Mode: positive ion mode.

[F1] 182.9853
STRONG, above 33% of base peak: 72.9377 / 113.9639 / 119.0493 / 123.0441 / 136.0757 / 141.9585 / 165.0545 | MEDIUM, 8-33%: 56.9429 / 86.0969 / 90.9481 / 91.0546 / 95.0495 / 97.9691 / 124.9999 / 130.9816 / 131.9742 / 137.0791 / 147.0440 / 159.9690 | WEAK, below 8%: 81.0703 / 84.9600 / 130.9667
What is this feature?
Reads as iron adduct ion (FeC5H7N2O2+). Confidence 0.77. It comes off at 1.3 min.

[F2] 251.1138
STRONG, above 33% of base peak: 118.0863 [C5H12NO2+ (C6H3N3O lost)] / 137.0457 [C5H5N4O+ (C6H10O2 lost)] / 251.1133 [precursor] | MEDIUM, 8-33%: 126.0220 | WEAK, below 8%: 69.0705 [C5H9+ (C6H6N4O3 lost)] / 97.0651 [C6H9O+ (C5H6N4O2 lost)] / 119.0901 / 138.0498 / 154.9416
What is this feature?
Ion formula C11H15N4O3+; adduct and structure open. A better scan would help confirm this. Confidence 0.91. It comes off at 1.3 min.

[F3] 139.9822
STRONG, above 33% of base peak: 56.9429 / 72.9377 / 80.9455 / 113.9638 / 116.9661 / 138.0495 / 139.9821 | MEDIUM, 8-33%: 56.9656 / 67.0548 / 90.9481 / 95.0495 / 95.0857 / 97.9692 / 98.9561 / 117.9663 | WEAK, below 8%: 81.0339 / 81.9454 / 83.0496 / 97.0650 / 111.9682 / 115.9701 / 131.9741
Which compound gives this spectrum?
Likely inorganic or metal-containing ion. Confidence 0.80. It comes off at 1.4 min.

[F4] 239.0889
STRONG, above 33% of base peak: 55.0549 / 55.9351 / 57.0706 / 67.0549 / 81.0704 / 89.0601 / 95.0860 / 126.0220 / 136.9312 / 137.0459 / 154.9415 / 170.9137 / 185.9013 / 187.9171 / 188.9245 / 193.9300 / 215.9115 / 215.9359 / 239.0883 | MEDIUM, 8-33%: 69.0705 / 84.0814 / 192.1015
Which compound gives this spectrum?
Fragments with one fitting formula: 95.0860 C7H11+, 89.0601 C4H9O2+, 81.0704 C6H9+, 69.0705 C5H9+, 67.0549 C5H7+, 57.0706 C4H9+, 55.0549 C4H7+. Commonly read as 89.0601 (polyethylene glycol unit), though other structures fit. It comes off at 1.3 min.

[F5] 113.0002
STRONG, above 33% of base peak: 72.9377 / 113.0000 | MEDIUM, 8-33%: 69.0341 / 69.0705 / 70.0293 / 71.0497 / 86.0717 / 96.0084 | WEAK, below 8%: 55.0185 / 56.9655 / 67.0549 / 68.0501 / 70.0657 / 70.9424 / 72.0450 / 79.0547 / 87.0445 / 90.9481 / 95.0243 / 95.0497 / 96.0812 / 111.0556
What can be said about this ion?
No annotation. It comes off at 1.4 min.

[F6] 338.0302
STRONG, above 33% of base peak: 81.0340 [C5H5O+] / 126.0219 [C2H8NO3S+] / 204.0324 | MEDIUM, 8-33%: 68.0501 [C4H6N+] / 70.0657 [C4H8N+] / 84.0813 [C5H10N+] / 97.0287 [C5H5O2+] / 98.9848 [H4O4P+] / 108.0448 [C6H6NO+] / 112.0507 / 136.9313 / 137.0459 / 138.0221 [C3H8NO3S+] / 153.0406 [C4H9O6+ (C3H8NO4PS lost)] / 154.9419 / 176.0376 [C6H10NO3S+ (CH7O7P lost)] / 196.9515 [H6O8PS+ (C7H11NO2 lost)] / 238.9303 / 240.0177 [C6H10NO7S+ (CH7O3P lost)] / 240.0534 [C7H14NO6S+ (H3PO4 lost)] / 256.9406 / 338.0309 [precursor]
Identity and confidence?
Tentative composition C7H17NO10PS+. Confidence 0.68. It comes off at 1.3 min.
Ranked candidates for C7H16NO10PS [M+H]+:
- O=C(CNCCS(=O)(=O)O)C(O)C(O)COP(=O)(O)O (in silico) (0.15)
- not listed (0.85)

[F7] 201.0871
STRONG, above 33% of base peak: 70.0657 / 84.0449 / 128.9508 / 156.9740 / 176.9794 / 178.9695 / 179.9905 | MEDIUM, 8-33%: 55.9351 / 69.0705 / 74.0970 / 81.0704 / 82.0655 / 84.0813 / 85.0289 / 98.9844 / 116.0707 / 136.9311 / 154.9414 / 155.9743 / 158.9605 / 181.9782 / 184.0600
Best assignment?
Tentative composition C8H13N2O4+. The call may need more than this one scan. Some main peaks are unassigned, so the spectrum may be mixed. It comes off at 1.3 min.

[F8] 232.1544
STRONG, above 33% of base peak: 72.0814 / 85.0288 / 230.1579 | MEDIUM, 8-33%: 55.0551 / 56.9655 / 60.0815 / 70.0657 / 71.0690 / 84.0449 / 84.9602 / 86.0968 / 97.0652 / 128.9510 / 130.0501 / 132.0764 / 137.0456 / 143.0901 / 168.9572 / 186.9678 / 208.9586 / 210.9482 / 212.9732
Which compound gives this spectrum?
Tentative composition C11H22NO4+. The call may need more than this one scan. It comes off at 1.4 min.

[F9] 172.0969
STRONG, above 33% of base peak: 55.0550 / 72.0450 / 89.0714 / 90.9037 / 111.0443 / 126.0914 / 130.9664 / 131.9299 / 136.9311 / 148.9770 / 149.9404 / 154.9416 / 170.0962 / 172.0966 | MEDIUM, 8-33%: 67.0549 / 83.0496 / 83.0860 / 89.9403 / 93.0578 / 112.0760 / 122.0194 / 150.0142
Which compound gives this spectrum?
Tentative composition C8H14NO3+. It comes off at 1.3 min.

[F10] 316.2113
STRONG, above 33% of base peak: 70.0658 [C4H8N+] / 72.0813 [C4H10N+] / 84.0813 [C5H10N+] / 85.0289 [C4H5O2+] / 86.0968 [C5H12N+] / 118.0866 [C5H12NO2+ (C11H18O3 lost)] / 136.9313 / 154.9414 / 181.9793 / 196.9523 / 216.1231 [C10H18NO4+ (C6H12O lost)] / 316.2111 [precursor] | MEDIUM, 8-33%: 84.0448 [C4H6NO+] / 104.1072 [C5H14NO+] / 110.0713 / 117.0367 / 159.0650 [C7H11O4+ (C9H19NO lost)] / 169.9853 / 172.9521 / 178.9413 / 214.9618 / 238.9624
Annotation?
Likely formula C16H29NO5 ([M+H]+, ion C16H30NO5+). A better scan would help confirm this. Confidence 0.71. It comes off at 1.2 min.
Ranked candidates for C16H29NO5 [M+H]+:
- COC(=O)CCC(=O)OCCN1C(C)(C)CC(O)CC1(C)C (0.28)
- C=C(CC(=O)OC)OOCCN1C(C)(C)CC(O)CC1(C)C (0.11)
- not listed (0.61)

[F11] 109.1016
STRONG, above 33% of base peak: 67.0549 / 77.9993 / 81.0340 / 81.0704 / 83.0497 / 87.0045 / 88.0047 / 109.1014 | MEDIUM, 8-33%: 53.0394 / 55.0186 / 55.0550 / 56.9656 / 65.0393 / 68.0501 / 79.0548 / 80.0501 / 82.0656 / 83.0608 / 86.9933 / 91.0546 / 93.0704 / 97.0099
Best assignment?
Tentative composition C8H13+. A better scan would help confirm this. Some main peaks are unassigned, so the spectrum may be mixed. It comes off at 1.3 min.

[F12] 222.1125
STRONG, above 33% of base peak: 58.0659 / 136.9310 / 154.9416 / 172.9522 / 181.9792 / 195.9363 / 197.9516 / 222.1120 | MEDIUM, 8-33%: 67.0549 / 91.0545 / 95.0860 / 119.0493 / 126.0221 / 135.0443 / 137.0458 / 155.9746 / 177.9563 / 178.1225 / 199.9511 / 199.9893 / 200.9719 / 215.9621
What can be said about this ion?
Ion formula C12H16NO3+; adduct and structure open. A better scan would help confirm this. Some main peaks are unassigned, so the spectrum may be mixed. It comes off at 1.3 min.

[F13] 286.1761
STRONG, above 33% of base peak: 70.0658 [C4H8N+] / 113.0599 [C6H9O2+ (C7H15N3O2 lost)] / 153.0407 | MEDIUM, 8-33%: 67.0549 [C5H7+] / 69.0341 [C4H5O+] / 72.0812 [C4H10N+] / 84.0448 [C4H6NO+] / 84.0811 [C5H10N+] / 85.0289 [C4H5O2+] / 86.0970 [C5H12N+] / 127.0866 [C6H11N2O+ (C7H13NO3 lost)] / 130.0500 [C5H8NO3+ (C8H16N2O lost)] / 136.9309 / 137.0457 / 154.9416 / 155.0814 [C7H11N2O2+ (C6H13NO2 lost)] / 170.9142 / 172.9523 / 196.9319 / 228.0051 / 254.1129 / 284.2940
Best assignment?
Likely formula C13H23N3O4 ([M+H]+, ion C13H24N3O4+). Confidence 0.95. It comes off at 1.3 min.

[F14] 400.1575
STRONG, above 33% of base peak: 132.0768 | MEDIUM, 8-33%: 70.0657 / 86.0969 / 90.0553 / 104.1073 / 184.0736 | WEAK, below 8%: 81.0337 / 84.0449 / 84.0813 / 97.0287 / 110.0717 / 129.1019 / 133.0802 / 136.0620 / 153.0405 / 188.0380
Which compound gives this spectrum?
Fragments with one fitting formula: 104.1073 C5H14NO+, 90.0553 C3H8NO2+, 86.0969 C5H12N+, 84.0813 C5H10N+, 70.0657 C4H8N+. It comes off at 1.4 min.

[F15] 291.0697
STRONG, above 33% of base peak: 159.0277 [C5H4N4NaO+ (C5H8O4 lost)] / 250.8799 / 268.8905 | MEDIUM, 8-33%: 70.0658 [C4H8N+] / 84.0449 [C4H6NO+] / 85.0288 [C4H5O2+] / 121.0288 [C7H5O2+ (C3H7N4NaO3 lost)] / 130.0499 [C5H8NO3+ (C5H4N3NaO2 lost)] / 170.9139 / 188.9241 / 267.8818 / 291.0680 [precursor] | WEAK, below 8%: 84.0813 [C5H10N+] / 88.0396 [C3H6NO2+] / 98.0603 [C5H8NO+ (C5H4N3NaO4 lost)] / 120.0808 [C8H10N+ (C2H2N3NaO5 lost)] / 136.9309 / 137.0458 / 154.9417 / 160.0312 / 169.9852 / 266.9326
Which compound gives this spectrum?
[M+Na]+ of C10H12N4O5, probably Inosine, O=c1nc[nH]c2c1ncn2C1OC(CO)C(O)C1O. Confidence 0.80. It comes off at 1.2 min.
Ranked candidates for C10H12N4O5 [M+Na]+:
- Inosine, O=c1nc[nH]c2c1ncn2C1OC(CO)C(O)C1O (0.80)
- not listed (0.20)

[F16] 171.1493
STRONG, above 33% of base peak: 72.0450 [C3H6NO+ (C6H13N lost)] / 89.0714 [C3H9N2O+ (C6H10 lost)] / 90.9036 / 93.0577 [C6H7N+•] / 126.0914 [C7H12NO+ (C2H7N lost)] / 128.9508 / 130.9664 / 131.9299 / 136.9311 / 154.9416 / 171.1490 [precursor] | MEDIUM, 8-33%: 55.0550 [C4H7+ (C5H12N2O lost)] / 70.0658 [C4H8N+ (C5H11NO lost)] / 83.0495 [C5H7O+ (C4H12N2 lost)] / 83.0860 [C6H11+ (C3H8N2O lost)] / 89.9402 / 92.0499 [C6H6N+ (C3H13NO lost)] / 111.0443 / 112.0759 [C6H10NO+ (C3H9N lost)] / 142.9817 / 148.9769 / 149.9402
What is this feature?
Tentative composition C9H19N2O+. Confidence 0.57. It comes off at 1.4 min.

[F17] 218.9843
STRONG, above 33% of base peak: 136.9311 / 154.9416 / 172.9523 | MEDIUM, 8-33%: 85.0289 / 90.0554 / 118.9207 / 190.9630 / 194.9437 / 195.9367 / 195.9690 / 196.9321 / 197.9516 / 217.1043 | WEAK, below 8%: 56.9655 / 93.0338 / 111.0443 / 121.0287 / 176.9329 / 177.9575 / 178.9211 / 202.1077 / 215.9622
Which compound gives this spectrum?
Likely inorganic or metal-containing ion. Confidence 0.80. It comes off at 1.2 min.

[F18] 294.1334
STRONG, above 33% of base peak: 70.0658 [C4H8N+] / 84.0449 [C4H6NO+] / 86.0969 [C5H12N+] / 120.0810 [C8H10N+ (C7H10O5 lost)] / 130.0500 [C5H8NO3+ (C10H12O2 lost)] / 136.9311 / 137.0458 [C4H9O5+ (C11H11N lost)] / 154.9415 / 166.0862 [C9H12NO2+ (C6H8O3 lost)] / 172.9520 / 181.9791 / 230.1173 [C14H16NO2+ (CH2O2 + H2O lost)] / 248.1280 [C14H18NO3+ (CH2O2 lost)] / 252.9181 / 270.8908 / 294.1348 [precursor] | MEDIUM, 8-33%: 67.0548 [C5H7+] / 69.0704 [C5H9+] / 84.0813 [C5H10N+] / 95.0859 [C7H11+ (C8H9NO5 lost)] / 126.0220 / 153.0407
What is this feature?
Tentative composition C15H20NO5+. Confidence 0.58. It comes off at 1.3 min.
Ranked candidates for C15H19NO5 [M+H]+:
- 6-[(1-carboxy-2-phenylethyl)amino]-6-oxohexanoic acid, O=C(O)CCCCC(=O)NC(Cc1ccccc1)C(=O)O (in silico) (0.13)
- not listed (0.87)

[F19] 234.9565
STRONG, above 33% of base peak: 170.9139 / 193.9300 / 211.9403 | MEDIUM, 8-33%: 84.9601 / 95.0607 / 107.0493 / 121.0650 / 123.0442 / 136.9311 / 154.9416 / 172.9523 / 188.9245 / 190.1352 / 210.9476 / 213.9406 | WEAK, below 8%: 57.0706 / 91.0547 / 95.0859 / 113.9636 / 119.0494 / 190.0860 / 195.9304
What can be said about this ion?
Likely inorganic or metal-containing ion. Confidence 0.80. It comes off at 1.2 min.

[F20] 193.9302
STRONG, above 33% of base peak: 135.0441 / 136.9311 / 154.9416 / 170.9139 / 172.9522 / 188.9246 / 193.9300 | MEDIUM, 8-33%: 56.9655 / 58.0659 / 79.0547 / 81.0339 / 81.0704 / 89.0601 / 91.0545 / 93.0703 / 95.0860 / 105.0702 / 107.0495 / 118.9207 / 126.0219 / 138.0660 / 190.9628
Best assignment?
Not annotated. It comes off at 1.2 min.

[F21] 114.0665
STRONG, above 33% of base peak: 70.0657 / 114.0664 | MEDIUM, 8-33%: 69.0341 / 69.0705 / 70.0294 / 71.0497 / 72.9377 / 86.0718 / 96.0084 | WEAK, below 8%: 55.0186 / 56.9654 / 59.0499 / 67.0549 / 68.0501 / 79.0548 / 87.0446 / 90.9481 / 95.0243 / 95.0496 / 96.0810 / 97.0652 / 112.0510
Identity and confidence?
Tentative composition C4H8N3O+. It comes off at 1.3 min.

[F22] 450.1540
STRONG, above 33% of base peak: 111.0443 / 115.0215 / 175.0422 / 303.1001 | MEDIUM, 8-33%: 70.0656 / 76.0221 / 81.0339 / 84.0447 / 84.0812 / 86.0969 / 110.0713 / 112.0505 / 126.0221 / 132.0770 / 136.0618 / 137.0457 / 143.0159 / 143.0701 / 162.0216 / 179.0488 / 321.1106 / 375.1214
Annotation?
Fragments with one fitting formula: 110.0713 C5H8N3+, 86.0969 C5H12N+, 84.0812 C5H10N+, 84.0447 C4H6NO+, 81.0339 C5H5O+, 70.0656 C4H8N+. Commonly read as 84.0812 (lysine or pipecolate immonium), 84.0447 (glutamate or glutamine fragment), 70.0656 (proline immonium), though other structures fit. Tentative formulas, best first: C17H28N3O9S+ 0.09. It comes off at 1.3 min.

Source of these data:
Source: Mus musculus
Mass spectrometer: Q Exactive
Latitude and longitude as deposited: 35.19 N, 97.44 W
Material: heart slices
Extract: methanol-water (1:1)
Method: C8 column, positive mode, Q Exactive
Title: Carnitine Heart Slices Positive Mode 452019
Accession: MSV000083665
